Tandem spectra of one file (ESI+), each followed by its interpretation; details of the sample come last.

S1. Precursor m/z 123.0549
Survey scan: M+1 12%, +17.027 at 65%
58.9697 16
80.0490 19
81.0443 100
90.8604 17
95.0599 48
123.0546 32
Tentatively 2-Acetylpyrazine, CC(=O)c1cnccn1 or a related isomer (C6H6N2O, [M+H]+). It comes off at 7.6 min. Collision energy 35.
Candidates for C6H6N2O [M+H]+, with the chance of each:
2-Acetylpyrazine, CC(=O)c1cnccn1 (48%)
1-pyrazin-2-ylethenol, C=C(O)c1cnccn1 (5%)
1-imidazol-2-ylidenepropan-2-one, CC(=O)C=C1N=CC=N1 (5%)
not listed (42%)
Peak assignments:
123.0546: C6H7N2O+ (precursor)
95.0599: C5H7N2+ (CO lost)
81.0443: C4H5N2+ (C2H2O lost)
80.0490: C5H6N+ (HNCO lost)

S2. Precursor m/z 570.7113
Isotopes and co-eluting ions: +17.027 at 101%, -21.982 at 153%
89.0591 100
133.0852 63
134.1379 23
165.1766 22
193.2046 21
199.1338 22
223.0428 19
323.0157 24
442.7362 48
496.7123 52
Likely inorganic or metal-containing ion. A better scan would help confirm this. It comes off at 7.6 min. Collision energy 35.

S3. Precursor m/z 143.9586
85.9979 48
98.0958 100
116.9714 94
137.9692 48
Likely inorganic or metal-containing ion. A better scan would help confirm this. It comes off at 7.6 min. Collision energy 35.

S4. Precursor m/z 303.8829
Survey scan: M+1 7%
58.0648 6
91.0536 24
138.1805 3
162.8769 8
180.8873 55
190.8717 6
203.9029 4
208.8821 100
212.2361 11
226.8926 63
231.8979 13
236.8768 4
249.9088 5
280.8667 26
Likely inorganic or metal-containing ion. It comes off at 7.6 min. Collision energy 35.

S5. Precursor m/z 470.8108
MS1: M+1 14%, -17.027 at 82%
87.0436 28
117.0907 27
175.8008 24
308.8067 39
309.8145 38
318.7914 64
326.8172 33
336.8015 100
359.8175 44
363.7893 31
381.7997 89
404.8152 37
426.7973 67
Likely inorganic or metal-containing ion. It comes off at 7.6 min. Collision energy 35.

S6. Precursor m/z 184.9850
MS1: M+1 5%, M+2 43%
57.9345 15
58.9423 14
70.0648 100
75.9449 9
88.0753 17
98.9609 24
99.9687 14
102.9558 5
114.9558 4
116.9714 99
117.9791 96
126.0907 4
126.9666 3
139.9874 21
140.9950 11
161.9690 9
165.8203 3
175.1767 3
Likely inorganic or metal-containing ion. It comes off at 7.6 min. Collision energy 35.

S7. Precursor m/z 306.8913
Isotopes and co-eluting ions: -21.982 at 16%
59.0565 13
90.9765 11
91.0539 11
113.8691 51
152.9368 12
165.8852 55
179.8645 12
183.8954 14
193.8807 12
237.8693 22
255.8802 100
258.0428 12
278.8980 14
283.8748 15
Likely inorganic or metal-containing ion. It comes off at 7.6 min. Collision energy 35.

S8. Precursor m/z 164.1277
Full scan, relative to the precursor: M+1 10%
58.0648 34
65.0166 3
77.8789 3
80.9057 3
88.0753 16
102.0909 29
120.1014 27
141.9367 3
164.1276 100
Likely tris(2-hydroxyethyl)-methylazanium, C[N+](CCO)(CCO)CCO (C7H18NO3, [M]+). It comes off at 7.6 min. Collision energy 35.
Candidates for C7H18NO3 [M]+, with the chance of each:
tris(2-hydroxyethyl)-methylazanium, C[N+](CCO)(CCO)CCO (75%)
not listed (25%)
Peak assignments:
164.1276: C7H18NO3+ (precursor)
120.1014: C5H14NO2+ (C2H4O lost)
102.0909: C5H12NO+ (C2H6O2 lost)
88.0753: C4H10NO+ (C3H8O2 lost)
58.0648: C3H8N+ (C4H10O3 lost)

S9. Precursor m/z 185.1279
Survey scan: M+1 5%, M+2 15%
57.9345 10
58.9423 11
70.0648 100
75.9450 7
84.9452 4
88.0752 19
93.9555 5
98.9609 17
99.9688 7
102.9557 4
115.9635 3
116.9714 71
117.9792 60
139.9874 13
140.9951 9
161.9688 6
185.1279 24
Likely formula C9H16N2O2 ([M+H]+, ion C9H17N2O2+). Some main peaks are unassigned, so the spectrum may be mixed. It comes off at 7.6 min. Collision energy 35.

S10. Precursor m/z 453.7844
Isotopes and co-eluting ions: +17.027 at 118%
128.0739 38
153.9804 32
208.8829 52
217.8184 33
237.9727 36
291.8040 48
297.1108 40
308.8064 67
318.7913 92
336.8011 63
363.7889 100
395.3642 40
Likely inorganic or metal-containing ion. It comes off at 7.6 min. Collision energy 35.

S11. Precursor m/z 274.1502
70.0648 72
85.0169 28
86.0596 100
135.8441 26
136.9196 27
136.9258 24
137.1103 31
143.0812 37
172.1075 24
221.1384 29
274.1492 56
Ion formula probably C10H20N5O4+. A better scan would help confirm this. The spectrum may be mixed. It comes off at 7.6 min. Collision energy 35.
Peak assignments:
274.1492: C10H20N5O4+ (precursor)
172.1075: C7H14N3O2+ (C3H6N2O2 lost)
143.0812: C6H11N2O2+ (C4H9N3O2 lost)
86.0596: C4H8NO+ (C6H12N4O3 lost)
70.0648: C4H8N+

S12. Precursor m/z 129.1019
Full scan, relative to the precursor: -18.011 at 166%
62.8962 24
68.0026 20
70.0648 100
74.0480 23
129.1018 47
Likely formula C6H12N2O ([M+H]+, ion C6H13N2O+). Likely class: Carboxylic acids and derivatives. It comes off at 7.7 min. Collision energy 35.
Peak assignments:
129.1018: C6H13N2O+ (precursor)
70.0648: C4H8N+ (C2H5NO lost)

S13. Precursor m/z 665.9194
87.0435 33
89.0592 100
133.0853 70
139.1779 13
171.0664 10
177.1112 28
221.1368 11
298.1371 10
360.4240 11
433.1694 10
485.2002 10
No confident match or formula. The spectrum may be mixed. It comes off at 7.7 min. Collision energy 35.

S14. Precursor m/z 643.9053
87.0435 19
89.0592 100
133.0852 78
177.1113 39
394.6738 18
Unassigned. The spectrum may be mixed. It comes off at 7.7 min. Collision energy 35.

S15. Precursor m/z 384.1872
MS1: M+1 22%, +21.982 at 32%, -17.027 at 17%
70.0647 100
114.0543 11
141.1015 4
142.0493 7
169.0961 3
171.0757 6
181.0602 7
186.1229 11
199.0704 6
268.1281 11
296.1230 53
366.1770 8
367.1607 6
Likely formula C16H25N5O6 ([M+H]+, ion C16H26N5O6+). It comes off at 7.7 min. Collision energy 35.
Candidates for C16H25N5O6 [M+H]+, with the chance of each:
CC(NC(=O)C1CCCN1C(=O)CNC(=O)C1CC(O)CN1C=O)C(N)=O (in silico) (19%)
not listed (81%)
Peak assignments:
296.1230: C13H18N3O5+ (C3H8N2O lost)
268.1281: C12H18N3O4+ (C4H8N2O2 lost)
199.0704: C8H11N2O4+ (C8H15N3O2 lost)
186.1229: C8H16N3O2+ (C8H10N2O4 lost)
181.0602: C8H9N2O3+
171.0757: C7H11N2O3+
142.0493: C6H8NO3+
141.1015: C7H13N2O+
114.0543: C5H8NO2+
70.0647: C4H8N+

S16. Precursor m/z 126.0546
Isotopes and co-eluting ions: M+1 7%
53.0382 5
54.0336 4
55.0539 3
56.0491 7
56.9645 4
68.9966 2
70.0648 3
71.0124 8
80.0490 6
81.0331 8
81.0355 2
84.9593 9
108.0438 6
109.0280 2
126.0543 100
Likely formula C6H7NO2 ([M+H]+, ion C6H8NO2+). It comes off at 7.7 min. Collision energy 35.
Candidates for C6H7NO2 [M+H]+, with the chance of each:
7-methyl-4H-1,4-oxazepin-5-one, CC1=CC(=O)NC=CO1 (9%)
2-methyl-4H-1,4-oxazepin-5-one, CC1=CNC(=O)C=CO1 (6%)
Cc1occc(=O)c1N (in silico) (4%)
2-methyl-1,4-oxazepin-6-ol, CC1=CN=CC(O)=CO1 (3%)
Cc1c(N)occc1=O (in silico) (3%)
not listed (75%)
Peak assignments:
126.0543: C6H8NO2+ (precursor)
109.0280: C6H5O2+ (NH3 lost)
108.0438: C6H6NO+ (H2O lost)
81.0331: C5H5O+ (CH3NO lost)
80.0490: C5H6N+ (CH2O2 lost)
71.0124: C3H3O2+ (C3H5N lost)
70.0648: C4H8N+ (C2O2 lost)
68.9966: C3HO2+ (C3H7N lost)
56.0491: C3H6N+ (C3H2O2 lost)
55.0539: C4H7+ (C2HNO2 lost)
54.0336: C3H4N+ (C3H4O2 lost)
53.0382: C4H5+ (C2H3NO2 lost)

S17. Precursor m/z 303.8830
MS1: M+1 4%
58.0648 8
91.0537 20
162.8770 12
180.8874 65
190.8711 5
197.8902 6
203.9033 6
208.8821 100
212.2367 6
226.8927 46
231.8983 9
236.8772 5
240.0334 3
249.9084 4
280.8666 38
Likely inorganic or metal-containing ion. It comes off at 7.7 min. Collision energy 35.

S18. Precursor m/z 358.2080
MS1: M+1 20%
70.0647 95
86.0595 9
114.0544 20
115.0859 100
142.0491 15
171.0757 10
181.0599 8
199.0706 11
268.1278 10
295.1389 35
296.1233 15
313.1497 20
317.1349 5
Ion formula probably C15H28N5O5+. A better scan would help confirm this. It comes off at 7.7 min. Collision energy 35.
Peak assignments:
313.1497: C13H21N4O5+ (C2H7N lost)
295.1389: C13H19N4O4+ (C2H9NO lost)
268.1278: C12H18N3O4+ (C3H10N2O lost)
199.0706: C8H11N2O4+ (C7H17N3O lost)
181.0599: C8H9N2O3+ (C7H19N3O2 lost)
171.0757: C7H11N2O3+ (C8H17N3O2 lost)
142.0491: C6H8NO3+
115.0859: C5H11N2O+
114.0544: C5H8NO2+
86.0595: C4H8NO+
70.0647: C4H8N+

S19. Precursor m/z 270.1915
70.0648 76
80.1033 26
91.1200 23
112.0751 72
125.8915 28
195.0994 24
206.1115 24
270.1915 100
Likely formula C12H23N5O2 ([M+H]+, ion C12H24N5O2+). Likely class: Carboxylic acids and derivatives. A better scan would help confirm this. It comes off at 7.7 min. Collision energy 35.
Peak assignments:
270.1915: C12H24N5O2+ (precursor)
195.0994: C9H13N3O2+•
112.0751: C6H10NO+ (C6H14N4O lost)
70.0648: C4H8N+

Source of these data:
MS platform: Obitrap ID-X Tribrid
Study design: Human tibial bone from four body donors was sampled fresh and again after skeletonisation outdoors at several post-mortem intervals. Metabolomics and lipidomics were run to find markers that separate fresh from decomposed bone and estimate the post-mortem interval.
This injection: run type: pooled QC; method: HILIC, positive ESI, metabolomics; material: Bone
Title: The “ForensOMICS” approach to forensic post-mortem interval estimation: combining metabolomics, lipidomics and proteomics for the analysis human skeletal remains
